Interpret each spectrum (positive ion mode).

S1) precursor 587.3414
81.072 (11), 99.043 (11, C5H7O2+), 125.097 (19, C8H13O+), 133.077 (14), 143.111 (10), 148.057 (13), 171.099 (17), 189.110 (16, C9H17O4+), 227.128 (100, C12H19O4+), 228.129 (21), 240.048 (11), 245.134 (18, C19H17+), 248.137 (13), 341.187 (11), 381.218 (37), 397.229 (32), 398.225 (10), 399.239 (100, C21H35O7+ loss of C9H16O4), 400.248 (20), 415.235 (52, C21H35O8+ loss of C9H16O3), 416.231 (21), 527.340 (15), 551.325 (42, C30H47O9+ loss of 2 H2O), 569.332 (88, C30H49O10+ loss of H2O), 570.335 (22), 584.334 (11), 585.325 (14), 585.375 (19)
Best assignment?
Tentative composition C30H51O11+. It comes off at 336 s.

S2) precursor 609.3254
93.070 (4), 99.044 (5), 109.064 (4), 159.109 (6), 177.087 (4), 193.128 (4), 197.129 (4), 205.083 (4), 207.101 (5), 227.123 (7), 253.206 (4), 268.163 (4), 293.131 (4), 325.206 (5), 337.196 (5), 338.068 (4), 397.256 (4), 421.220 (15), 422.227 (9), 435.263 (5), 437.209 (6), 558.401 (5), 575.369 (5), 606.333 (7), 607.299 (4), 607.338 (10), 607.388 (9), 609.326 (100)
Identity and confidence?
Tentative composition C30H50NaO11+. Another ion of the same compound would help confirm this. It comes off at 337 s.

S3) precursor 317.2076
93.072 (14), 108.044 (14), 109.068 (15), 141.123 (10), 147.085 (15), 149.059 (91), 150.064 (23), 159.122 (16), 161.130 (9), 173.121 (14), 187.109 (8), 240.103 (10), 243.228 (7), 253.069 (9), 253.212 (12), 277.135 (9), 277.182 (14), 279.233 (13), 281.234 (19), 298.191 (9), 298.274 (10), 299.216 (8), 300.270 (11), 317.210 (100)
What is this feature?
Tentative composition C18H30NaO3+. Another ion of the same compound would help confirm this. It comes off at 340 s.

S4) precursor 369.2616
91.054 (8, C7H7+), 93.070 (11, C7H9+), 95.086 (9, C7H11+), 101.062 (13), 109.063 (9), 109.102 (21, C8H13+), 151.111 (16, C10H15O+), 157.104 (16), 163.074 (10, C10H11O2+), 167.094 (9), 172.104 (9), 184.082 (9), 209.117 (8, C12H17O3+ loss of C9H20O2), 235.204 (8, C16H27O+ loss of C5H10O4), 245.139 (11, C12H21O5+ loss of C9H16), 271.207 (10, C19H27O+ loss of C2H10O4), 277.217 (100, C18H29O2+ loss of C3H8O3), 278.220 (37), 304.355 (15), 308.180 (10), 327.192 (13), 331.281 (10), 345.206 (10), 351.253 (81, C21H35O4+ loss of H2O), 352.256 (63), 353.258 (14), 367.215 (19), 367.290 (13)
Identity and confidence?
Ion C21H37O5+, likely [M+H]+ of C21H36O5; structure open. Estimated probability 0.81. It comes off at 346 s.

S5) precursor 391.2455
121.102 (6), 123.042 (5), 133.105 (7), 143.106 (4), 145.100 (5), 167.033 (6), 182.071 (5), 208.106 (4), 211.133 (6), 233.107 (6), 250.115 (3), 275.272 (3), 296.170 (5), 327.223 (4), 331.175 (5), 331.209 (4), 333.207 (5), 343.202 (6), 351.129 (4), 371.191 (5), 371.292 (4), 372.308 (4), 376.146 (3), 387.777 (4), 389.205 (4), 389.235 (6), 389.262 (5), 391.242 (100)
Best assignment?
Tentative composition C21H36NaO5+. Another ion of the same compound would help confirm this. It comes off at 348 s.

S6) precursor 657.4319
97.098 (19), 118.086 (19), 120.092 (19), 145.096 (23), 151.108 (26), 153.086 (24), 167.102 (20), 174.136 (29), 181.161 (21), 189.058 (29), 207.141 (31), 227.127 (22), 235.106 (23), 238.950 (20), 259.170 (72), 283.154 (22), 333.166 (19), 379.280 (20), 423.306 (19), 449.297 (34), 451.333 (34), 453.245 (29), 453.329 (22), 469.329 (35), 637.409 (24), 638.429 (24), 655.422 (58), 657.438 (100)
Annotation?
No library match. Formula: undetermined. Low-mass fragments fit 145.096 C6H13N2O2+, 118.086 C5H12NO2+. It comes off at 348 s.

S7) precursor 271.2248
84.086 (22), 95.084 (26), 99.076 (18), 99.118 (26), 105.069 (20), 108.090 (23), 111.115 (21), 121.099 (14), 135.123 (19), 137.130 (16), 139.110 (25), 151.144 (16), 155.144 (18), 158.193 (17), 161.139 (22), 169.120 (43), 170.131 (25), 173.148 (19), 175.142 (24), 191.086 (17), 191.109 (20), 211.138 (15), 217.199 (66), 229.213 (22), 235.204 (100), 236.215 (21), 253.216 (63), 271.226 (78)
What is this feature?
Ion formula C16H31O3+; adduct and structure open. A better scan would help confirm this. It comes off at 351 s.

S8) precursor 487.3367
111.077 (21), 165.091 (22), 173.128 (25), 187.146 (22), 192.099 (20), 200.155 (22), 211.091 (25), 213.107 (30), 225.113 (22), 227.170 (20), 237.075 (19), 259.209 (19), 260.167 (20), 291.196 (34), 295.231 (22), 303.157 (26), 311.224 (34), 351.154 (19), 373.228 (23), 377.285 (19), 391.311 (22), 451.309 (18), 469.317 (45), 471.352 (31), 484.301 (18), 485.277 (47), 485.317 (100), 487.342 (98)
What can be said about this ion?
Tentative composition C30H47O5+. A better scan would help confirm this. Some main peaks are unassigned, so the spectrum may be mixed. It comes off at 354 s.

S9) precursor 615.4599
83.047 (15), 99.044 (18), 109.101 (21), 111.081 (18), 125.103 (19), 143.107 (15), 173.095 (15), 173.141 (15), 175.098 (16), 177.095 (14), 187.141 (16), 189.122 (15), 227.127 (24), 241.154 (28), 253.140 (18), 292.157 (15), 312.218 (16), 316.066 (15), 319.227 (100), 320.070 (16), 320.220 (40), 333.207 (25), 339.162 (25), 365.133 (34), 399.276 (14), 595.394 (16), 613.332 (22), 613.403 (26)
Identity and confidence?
Tentative composition C38H63O6+. Some main peaks are unassigned, so the spectrum may be mixed. It comes off at 358 s.

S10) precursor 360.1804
105.034 (11, C7H5O+), 163.075 (100, C10H11O2+ loss of C10H15NO3), 164.080 (16), 343.155 (4, C20H23O5+ loss of NH3)
Which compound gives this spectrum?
[M+NH4]+ of C20H22O5; best candidate, uncertain: Di(propylene glycol) dibenzoate, CC(COCC(C)OC(=O)c1ccccc1)OC(=O)c1ccccc1. Class: Benzene and substituted derivatives. Estimated probability 0.61. It comes off at 359 s.
Structure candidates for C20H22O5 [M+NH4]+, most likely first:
  0.61 Di(propylene glycol) dibenzoate, CC(COCC(C)OC(=O)c1ccccc1)OC(=O)c1ccccc1
  0.14 2-(2-benzoyloxypropoxy)propyl benzoate, CC(COC(=O)c1ccccc1)OCC(C)OC(=O)c1ccccc1
  0.06 2-(1-benzoyloxypropan-2-yloxy)propyl benzoate, CC(COC(=O)c1ccccc1)OC(C)COC(=O)c1ccccc1
  0.04 3-(3-benzoyloxypropoxy)propyl benzoate, O=C(OCCCOCCCOC(=O)c1ccccc1)c1ccccc1
  0.15 other

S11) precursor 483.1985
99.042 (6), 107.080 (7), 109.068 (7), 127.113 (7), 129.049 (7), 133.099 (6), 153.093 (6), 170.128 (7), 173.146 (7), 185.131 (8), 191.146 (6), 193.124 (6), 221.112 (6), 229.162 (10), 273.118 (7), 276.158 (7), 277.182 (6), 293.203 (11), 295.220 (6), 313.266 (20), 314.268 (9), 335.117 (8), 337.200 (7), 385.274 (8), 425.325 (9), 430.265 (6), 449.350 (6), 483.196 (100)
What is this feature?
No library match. Formula: undetermined. Low-mass fragments fit 107.080 C3H11N2O2+. It comes off at 362 s.

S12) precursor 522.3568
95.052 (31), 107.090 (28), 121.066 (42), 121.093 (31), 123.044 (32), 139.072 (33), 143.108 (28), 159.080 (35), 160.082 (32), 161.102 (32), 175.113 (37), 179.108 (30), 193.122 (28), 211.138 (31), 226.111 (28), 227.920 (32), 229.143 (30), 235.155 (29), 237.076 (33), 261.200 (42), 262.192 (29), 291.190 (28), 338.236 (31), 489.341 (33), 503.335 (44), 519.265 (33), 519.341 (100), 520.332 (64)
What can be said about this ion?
Ion formula C26H53NO7P+; adduct and structure open. A better scan would help confirm this. It comes off at 364 s.

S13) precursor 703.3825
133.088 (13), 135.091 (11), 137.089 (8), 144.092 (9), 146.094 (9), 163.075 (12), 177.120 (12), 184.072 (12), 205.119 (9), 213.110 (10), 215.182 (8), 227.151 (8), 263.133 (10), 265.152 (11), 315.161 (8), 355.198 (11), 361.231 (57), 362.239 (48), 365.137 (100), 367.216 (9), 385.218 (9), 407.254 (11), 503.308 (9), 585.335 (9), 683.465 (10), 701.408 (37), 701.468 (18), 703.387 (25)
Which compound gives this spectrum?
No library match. Formula: undetermined. Low-mass fragments fit 135.091 C8H11N2+. It comes off at 373 s.

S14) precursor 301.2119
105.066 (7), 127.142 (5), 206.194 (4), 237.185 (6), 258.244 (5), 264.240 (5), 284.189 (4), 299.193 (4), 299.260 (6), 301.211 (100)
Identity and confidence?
Tentative composition C15H29N2O4+. It comes off at 374 s.

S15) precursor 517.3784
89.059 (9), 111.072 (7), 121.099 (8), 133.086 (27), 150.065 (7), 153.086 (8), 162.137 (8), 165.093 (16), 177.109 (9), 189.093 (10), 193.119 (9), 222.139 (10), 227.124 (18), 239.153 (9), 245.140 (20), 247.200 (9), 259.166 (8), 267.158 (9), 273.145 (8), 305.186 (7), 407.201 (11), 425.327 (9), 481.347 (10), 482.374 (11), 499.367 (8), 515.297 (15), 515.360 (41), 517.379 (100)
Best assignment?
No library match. Formula: undetermined. Precursor loses H2O to 499.367. Low-mass fragments fit 89.059 C4H9O2+. It comes off at 375 s.

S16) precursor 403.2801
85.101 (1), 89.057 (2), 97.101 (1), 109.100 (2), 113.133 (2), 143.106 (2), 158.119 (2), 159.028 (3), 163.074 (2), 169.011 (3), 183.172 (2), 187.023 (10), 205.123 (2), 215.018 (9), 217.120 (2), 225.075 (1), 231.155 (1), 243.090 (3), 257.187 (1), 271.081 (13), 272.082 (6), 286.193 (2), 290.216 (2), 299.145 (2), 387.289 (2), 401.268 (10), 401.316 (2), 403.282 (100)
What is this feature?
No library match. Formula: undetermined. Low-mass fragments fit 113.133 C8H17+, 97.101 C7H13+, 85.101 C6H13+. It comes off at 379 s.

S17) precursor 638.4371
96.089 (5), 97.070 (6), 121.104 (5), 149.101 (5), 184.074 (100, C5H15NO4P+), 185.078 (8), 189.162 (5, C14H21+), 191.142 (5, C13H19O+), 199.152 (6), 203.176 (5), 205.115 (8), 227.125 (6), 279.230 (6, C18H31O2+), 304.116 (6), 327.215 (6, C18H31O5+), 333.177 (5), 341.242 (6, C16H38O5P+), 353.247 (7, C17H38O5P+), 363.249 (7), 382.200 (5, C16H33NO7P+), 433.302 (8), 451.321 (8, C23H48O6P+ loss of C9H17NO3), 617.412 (5), 621.365 (5), 635.352 (5), 635.406 (8), 636.338 (6), 638.437 (56, C32H65NO9P+ (precursor))
Best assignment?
A weak lead: PS O-26:0, C32H64NO9P, [M+H]+. Estimated probability 0.57. It comes off at 385 s.

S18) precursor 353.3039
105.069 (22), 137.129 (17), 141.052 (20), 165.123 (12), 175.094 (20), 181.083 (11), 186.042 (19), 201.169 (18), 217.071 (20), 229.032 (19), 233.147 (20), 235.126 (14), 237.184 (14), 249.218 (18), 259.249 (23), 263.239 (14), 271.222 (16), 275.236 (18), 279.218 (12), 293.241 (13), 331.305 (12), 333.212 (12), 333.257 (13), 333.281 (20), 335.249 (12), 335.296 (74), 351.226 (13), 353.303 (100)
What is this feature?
Ion formula C22H41O3+; adduct and structure open. It comes off at 387 s.

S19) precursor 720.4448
104.109 (7), 133.087 (10, C6H13O3+), 171.105 (13), 184.073 (100, C5H15NO4P+), 193.126 (9), 199.063 (7), 217.189 (8), 222.120 (6), 227.129 (10), 227.202 (7, C14H27O2+), 273.151 (8), 287.159 (10, C11H28O6P+), 291.225 (8), 293.175 (7, C17H25O4+), 339.223 (7), 348.215 (7, C20H30NO4+), 363.248 (8), 364.236 (7), 423.192 (7), 492.233 (7, C22H39NO9P+), 505.290 (9, C25H46O8P+), 535.325 (9, C23H52O11P+ loss of C13H15N), 701.463 (8), 717.434 (6), 717.489 (16), 718.426 (7), 718.454 (10), 720.447 (44, C36H67NO11P+ (precursor))
What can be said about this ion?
Tentative composition C36H67NO11P+. Class: Glycerophospholipids. Estimated probability 0.81. It comes off at 389 s.

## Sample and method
Mass spectrometer: maXis
Run type: blank
Dataset: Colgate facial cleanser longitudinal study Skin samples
